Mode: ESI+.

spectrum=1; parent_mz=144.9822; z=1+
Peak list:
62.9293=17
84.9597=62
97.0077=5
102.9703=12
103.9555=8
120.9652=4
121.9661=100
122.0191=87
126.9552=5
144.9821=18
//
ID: Likely inorganic or metal-containing ion. Retention time: 13.6 min.

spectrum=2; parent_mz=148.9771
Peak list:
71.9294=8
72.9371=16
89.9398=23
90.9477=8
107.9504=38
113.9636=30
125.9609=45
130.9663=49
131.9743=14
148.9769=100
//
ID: Likely inorganic or metal-containing ion. Retention time: 13.8 min.

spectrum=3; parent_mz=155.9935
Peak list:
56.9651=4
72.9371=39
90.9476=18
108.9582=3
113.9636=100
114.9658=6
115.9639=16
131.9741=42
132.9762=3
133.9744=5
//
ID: Likely inorganic or metal-containing ion. Retention time: 13.8 min.

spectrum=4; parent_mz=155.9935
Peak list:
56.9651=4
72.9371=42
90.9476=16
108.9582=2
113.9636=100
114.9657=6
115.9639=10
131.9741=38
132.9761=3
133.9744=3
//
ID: Likely inorganic or metal-containing ion. Retention time: 13.3 min.

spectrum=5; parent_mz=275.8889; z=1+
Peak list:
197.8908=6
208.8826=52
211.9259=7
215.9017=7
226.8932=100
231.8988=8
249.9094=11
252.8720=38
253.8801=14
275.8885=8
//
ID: Likely inorganic or metal-containing ion. Retention time: 13.6 min.

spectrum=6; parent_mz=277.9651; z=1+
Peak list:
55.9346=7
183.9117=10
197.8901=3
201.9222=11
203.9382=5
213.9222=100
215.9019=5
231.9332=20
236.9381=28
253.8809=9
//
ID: Likely inorganic or metal-containing ion. Retention time: 13.6 min.

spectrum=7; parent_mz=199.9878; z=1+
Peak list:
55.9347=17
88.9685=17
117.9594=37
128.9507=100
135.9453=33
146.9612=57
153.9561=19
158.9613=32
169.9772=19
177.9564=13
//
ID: Likely inorganic or metal-containing ion. Retention time: 13.6 min.

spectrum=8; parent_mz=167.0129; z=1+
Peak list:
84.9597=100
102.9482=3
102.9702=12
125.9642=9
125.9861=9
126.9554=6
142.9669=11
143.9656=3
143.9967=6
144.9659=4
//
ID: Likely inorganic or metal-containing ion. Retention time: 13.4 min.

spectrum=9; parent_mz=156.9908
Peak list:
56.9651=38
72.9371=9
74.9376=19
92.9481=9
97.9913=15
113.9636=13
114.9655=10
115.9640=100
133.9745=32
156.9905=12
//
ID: Likely inorganic or metal-containing ion. Retention time: 13.7 min.

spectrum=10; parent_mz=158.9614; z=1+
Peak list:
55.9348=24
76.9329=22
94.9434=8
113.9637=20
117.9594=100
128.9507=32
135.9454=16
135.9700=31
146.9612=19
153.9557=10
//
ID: Likely inorganic or metal-containing ion. Retention time: 13.6 min.

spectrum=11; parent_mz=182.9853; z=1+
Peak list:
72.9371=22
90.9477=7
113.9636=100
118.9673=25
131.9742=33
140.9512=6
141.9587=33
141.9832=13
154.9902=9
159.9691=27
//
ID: Likely inorganic or metal-containing ion. Retention time: 13.7 min.

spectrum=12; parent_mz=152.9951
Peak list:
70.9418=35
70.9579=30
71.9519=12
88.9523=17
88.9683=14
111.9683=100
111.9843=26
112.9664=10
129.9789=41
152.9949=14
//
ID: Likely inorganic or metal-containing ion. Retention time: 13.5 min.

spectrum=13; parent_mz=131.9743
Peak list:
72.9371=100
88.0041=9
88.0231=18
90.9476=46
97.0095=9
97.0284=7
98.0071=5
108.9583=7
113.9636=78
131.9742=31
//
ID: Likely inorganic or metal-containing ion. Retention time: 13.5 min.

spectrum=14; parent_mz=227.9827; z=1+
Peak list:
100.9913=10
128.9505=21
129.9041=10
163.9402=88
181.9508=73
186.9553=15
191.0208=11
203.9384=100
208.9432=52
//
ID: Likely inorganic or metal-containing ion. Retention time: 13.6 min.

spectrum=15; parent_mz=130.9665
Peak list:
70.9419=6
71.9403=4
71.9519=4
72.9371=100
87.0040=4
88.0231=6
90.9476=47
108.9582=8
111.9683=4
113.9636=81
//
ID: Likely inorganic or metal-containing ion. Retention time: 13.8 min.

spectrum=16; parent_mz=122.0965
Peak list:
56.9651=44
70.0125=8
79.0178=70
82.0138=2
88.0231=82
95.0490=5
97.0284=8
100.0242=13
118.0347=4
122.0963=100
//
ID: Ion formula probably C8H12N+. This spectrum alone may not be enough to confirm it. Much of the strong signal is not assigned to this ion. Retention time: 13.6 min.

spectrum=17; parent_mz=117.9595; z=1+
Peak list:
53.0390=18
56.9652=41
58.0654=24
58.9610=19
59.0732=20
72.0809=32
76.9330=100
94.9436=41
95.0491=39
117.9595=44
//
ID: Likely inorganic or metal-containing ion. This scan alone may not settle the call. Retention time: 13.3 min.

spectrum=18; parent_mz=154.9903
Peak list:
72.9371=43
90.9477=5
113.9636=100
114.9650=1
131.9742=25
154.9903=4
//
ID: Likely inorganic or metal-containing ion. Retention time: 13.3 min.

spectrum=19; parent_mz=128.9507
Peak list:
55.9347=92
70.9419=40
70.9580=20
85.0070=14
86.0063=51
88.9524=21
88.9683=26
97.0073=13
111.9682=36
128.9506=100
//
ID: Likely iron adduct ion: FeC2H3NO2+. This scan alone may not settle the call. Retention time: 13.4 min.

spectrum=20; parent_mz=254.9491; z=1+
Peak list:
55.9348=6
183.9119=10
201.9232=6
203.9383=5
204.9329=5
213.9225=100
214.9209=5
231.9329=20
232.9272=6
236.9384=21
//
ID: Likely inorganic or metal-containing ion. Retention time: 13.6 min.

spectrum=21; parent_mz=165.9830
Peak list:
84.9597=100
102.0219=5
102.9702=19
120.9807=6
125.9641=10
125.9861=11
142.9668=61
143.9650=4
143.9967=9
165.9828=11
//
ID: Likely inorganic or metal-containing ion. Retention time: 13.4 min.

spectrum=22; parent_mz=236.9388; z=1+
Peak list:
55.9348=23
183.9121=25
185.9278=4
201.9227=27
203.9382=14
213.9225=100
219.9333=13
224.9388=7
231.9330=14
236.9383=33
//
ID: Likely inorganic or metal-containing ion. Retention time: 13.3 min.

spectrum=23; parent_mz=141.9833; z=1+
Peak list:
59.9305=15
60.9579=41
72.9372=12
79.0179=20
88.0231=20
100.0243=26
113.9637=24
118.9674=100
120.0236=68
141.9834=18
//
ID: Likely inorganic or metal-containing ion. This scan alone may not settle the call. Retention time: 13.4 min.

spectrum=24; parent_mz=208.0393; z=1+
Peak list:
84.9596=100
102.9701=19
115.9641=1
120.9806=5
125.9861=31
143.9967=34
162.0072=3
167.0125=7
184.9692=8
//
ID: Likely calcium adduct ion: CaC7H10N3O2+. Retention time: 13.6 min.

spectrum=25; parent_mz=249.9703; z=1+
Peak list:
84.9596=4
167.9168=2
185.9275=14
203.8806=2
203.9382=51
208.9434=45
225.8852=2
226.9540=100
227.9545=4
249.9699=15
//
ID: Likely inorganic or metal-containing ion. Retention time: 13.2 min.

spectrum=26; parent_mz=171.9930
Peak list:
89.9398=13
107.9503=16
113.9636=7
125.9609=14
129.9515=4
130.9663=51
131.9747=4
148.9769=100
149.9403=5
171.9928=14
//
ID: Likely inorganic or metal-containing ion. Retention time: 13.4 min.

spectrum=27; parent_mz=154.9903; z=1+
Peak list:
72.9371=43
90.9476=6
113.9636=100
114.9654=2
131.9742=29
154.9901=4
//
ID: Likely inorganic or metal-containing ion. Retention time: 13.7 min.

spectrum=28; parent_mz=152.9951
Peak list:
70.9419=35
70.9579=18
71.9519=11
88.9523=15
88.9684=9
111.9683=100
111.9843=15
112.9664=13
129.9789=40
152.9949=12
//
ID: Likely inorganic or metal-containing ion. Retention time: 13.8 min.

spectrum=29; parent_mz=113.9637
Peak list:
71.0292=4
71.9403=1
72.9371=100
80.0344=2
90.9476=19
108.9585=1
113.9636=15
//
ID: Likely iron adduct ion: FeC2H4NO+. Retention time: 13.6 min.

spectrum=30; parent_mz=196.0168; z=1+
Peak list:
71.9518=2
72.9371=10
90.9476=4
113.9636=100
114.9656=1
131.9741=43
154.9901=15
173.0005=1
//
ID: Likely inorganic or metal-containing ion. Retention time: 13.7 min.

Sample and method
Acquired on: Q Exactive
Study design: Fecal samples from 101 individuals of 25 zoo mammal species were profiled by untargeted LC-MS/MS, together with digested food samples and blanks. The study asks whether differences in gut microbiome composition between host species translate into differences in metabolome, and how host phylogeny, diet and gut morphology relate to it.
Run type: blank
Method: LC-MS/MS, Q Exactive, DDA
Project: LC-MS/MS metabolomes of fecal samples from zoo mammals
